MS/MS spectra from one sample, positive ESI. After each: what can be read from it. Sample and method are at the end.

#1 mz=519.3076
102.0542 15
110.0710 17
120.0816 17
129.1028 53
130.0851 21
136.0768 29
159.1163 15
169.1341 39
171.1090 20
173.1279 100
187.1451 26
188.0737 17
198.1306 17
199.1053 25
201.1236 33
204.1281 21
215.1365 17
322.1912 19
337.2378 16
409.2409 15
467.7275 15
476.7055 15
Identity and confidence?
Low-mass fragments fit 169.1341 C9H17N2O+, 159.1163 C12H15+, 102.0542 C4H8NO2+. Retention 327 s.

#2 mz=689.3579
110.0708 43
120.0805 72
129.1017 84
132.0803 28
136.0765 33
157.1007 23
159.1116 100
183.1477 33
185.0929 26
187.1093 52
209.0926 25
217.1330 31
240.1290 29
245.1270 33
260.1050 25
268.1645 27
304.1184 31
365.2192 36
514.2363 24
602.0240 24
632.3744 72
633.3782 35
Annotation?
Low-mass fragments fit 157.1007 C12H13+, 136.0765 C8H10NO+, 132.0803 C9H10N+. Often a marker: 136.0765 (tyrosine immonium); isomers are possible. Retention 330 s.

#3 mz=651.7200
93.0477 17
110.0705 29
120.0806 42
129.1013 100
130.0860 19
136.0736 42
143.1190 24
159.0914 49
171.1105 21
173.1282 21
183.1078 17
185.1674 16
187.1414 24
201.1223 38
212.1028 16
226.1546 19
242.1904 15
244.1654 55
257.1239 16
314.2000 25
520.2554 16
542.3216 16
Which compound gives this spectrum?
Not annotated. Retention 335 s.

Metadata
Organism: Mus musculus
Instrument: maXis
Preparation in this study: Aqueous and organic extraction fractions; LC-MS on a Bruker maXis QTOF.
Extract: aqueous
Dataset: Mouse dataset
Keywords: Mouse
